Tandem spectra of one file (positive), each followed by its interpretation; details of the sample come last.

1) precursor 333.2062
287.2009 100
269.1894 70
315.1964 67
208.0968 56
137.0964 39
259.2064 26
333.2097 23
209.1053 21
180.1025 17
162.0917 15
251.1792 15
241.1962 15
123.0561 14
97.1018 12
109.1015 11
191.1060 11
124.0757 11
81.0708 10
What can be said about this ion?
C20H29O4+; most likely C20H28O4 as [M+H]+. No structure assigned. RT = 176 s.
Ranked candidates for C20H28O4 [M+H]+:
  pinusolidic acid, C=C1CCC2C(C)(C(=O)O)CCCC2(C)C1CCC1=CCOC1=O: 10%
  Gibberellin A12, C=C1CC23CC1CCC2C1(C)CCCC(C)(C(=O)O)C1C3C(=O)O: 7%
  CC1CCC2C3(C)CCCC2(OC3=O)C1(C)CCC1=CC(=O)OC1: 3%
  other: 80%
Assigned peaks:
  m/z 81.0708 C6H9+
  m/z 97.1018 C7H13+
  m/z 109.1015 C8H13+
  m/z 137.0964 C9H13O+
  m/z 241.1962 C18H25+
  m/z 259.2064 C18H27O+
  m/z 287.2009 C19H27O2+
  m/z 315.1964 C20H27O3+
  m/z 333.2097 precursor

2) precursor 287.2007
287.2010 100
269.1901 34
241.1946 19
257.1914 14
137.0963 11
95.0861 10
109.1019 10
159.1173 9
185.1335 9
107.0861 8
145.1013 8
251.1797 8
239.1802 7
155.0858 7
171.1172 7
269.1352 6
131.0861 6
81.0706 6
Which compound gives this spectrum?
Mass differences fit H2O to 269.1901, CH2O to 257.1914, 2 H2O to 251.1797. By mass alone: 171.1172 C13H15+, 159.1173 C12H15+, 155.0858 C12H11+, 145.1013 C11H13+, 137.0963 C9H13O+, 131.0861 C10H11+, 109.1019 C8H13+, 107.0861 C8H11+, 95.0861 C7H11+, 81.0706 C6H9+. No confident formula. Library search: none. RT = 175 s

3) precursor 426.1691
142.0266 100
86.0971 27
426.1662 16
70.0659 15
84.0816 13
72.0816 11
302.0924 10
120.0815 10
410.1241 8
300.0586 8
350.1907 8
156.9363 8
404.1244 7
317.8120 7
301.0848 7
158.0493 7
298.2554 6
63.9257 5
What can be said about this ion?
By mass alone: 120.0815 C8H10N+, 86.0971 C5H12N+, 84.0816 C5H10N+, 72.0816 C4H10N+, 70.0659 C4H8N+. No confident formula. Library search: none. RT = 167 s

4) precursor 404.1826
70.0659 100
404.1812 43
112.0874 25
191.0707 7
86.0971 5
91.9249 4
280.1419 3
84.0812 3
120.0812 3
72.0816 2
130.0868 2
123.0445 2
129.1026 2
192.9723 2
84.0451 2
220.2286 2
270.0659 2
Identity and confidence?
By mass alone: 112.0874 C5H10N3+, 86.0971 C5H12N+, 70.0659 C4H8N+. Tentative formulas, best first: C20H26N3O6+ (score 0.18, explains 85%). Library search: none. RT = 166 s

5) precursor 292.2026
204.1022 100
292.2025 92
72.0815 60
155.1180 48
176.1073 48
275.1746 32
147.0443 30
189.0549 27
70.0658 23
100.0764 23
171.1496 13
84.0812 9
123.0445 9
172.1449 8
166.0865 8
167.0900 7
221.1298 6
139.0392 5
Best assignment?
C16H26N3O2+; most likely C16H25N3O2 as [M+H]+. No structure assigned. RT = 165 s.
Ranked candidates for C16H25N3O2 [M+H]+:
  OC1=NCCCNCCCCNC(c2ccc(O)cc2)C1 (in silico): 19%
  other: 81%
Assigned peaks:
  m/z 70.0658 C4H8N+
  m/z 72.0815 C4H10N+
  m/z 84.0812 C5H10N+
  m/z 100.0764 C5H10NO+
  m/z 123.0445 C7H7O2+
  m/z 147.0443 C9H7O2+
  m/z 155.1180 C8H15N2O+
  m/z 166.0865 C9H12NO2+
  m/z 171.1496 C9H19N2O+
  m/z 172.1449 C8H18N3O+
  m/z 176.1073 C11H14NO+
  m/z 204.1022 C12H14NO2+
  m/z 221.1298 C12H17N2O2+
  m/z 292.2025 precursor

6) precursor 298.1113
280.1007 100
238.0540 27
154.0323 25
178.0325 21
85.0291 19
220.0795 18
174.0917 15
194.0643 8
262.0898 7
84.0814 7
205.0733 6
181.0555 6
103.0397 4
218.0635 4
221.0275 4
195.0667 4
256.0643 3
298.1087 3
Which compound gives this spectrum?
C14H20NO4S+; most likely C14H19NO4S as [M+H]+. No structure assigned. RT = 171 s.
Assigned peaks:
  m/z 84.0814 C5H10N+
  m/z 85.0291 C4H5O2+
  m/z 103.0397 C4H7O3+
  m/z 154.0323 C7H8NOS+
  m/z 174.0917 C11H12NO+
  m/z 178.0325 C9H8NOS+
  m/z 194.0643 C10H12NOS+
  m/z 220.0795 C12H14NOS+
  m/z 238.0540 C11H12NO3S+
  m/z 262.0898 C14H16NO2S+
  m/z 280.1007 C14H18NO3S+
  m/z 298.1087 precursor

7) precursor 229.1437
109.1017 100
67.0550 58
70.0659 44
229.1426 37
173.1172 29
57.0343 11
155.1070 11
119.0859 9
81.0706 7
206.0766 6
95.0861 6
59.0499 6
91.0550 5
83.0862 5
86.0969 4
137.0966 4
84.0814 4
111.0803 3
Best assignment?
By mass alone: 155.1070 C9H15O2+, 109.1017 C8H13+, 95.0861 C7H11+, 83.0862 C6H11+, 81.0706 C6H9+, 70.0659 C4H8N+, 67.0550 C5H7+, 59.0499 C3H7O+, 57.0343 C3H5O+. No confident formula. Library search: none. RT = 175 s

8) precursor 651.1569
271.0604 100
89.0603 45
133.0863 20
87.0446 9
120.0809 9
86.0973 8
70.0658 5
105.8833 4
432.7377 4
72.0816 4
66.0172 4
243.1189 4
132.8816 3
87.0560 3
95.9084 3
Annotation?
By mass alone: 133.0863 C6H13O3+, 120.0809 C8H10N+, 89.0603 C4H9O2+, 87.0446 C4H7O2+, 86.0973 C5H12N+. No confident formula. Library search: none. RT = 185 s

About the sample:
Species: Homo sapiens
Acquired on: Q Exactive
Study design: Pilot study of an anti-inflammatory diet in patients with active rheumatoid arthritis. Plasma and fecal samples were collected from each patient at three time points (T1, T2, T3) during the diet. Food items and blanks were also run.
Sample: clinical group: rheumatoid arthritis; material: feces; time: visit T2; treatment: anti-inflammatory diet; extract: methanol-water (1:1); method: C18 reverse phase, ESI positive, Q Exactive
Title: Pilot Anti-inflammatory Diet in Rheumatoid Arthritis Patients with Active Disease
Keywords: rheumatoid arthritis, diet
Accession: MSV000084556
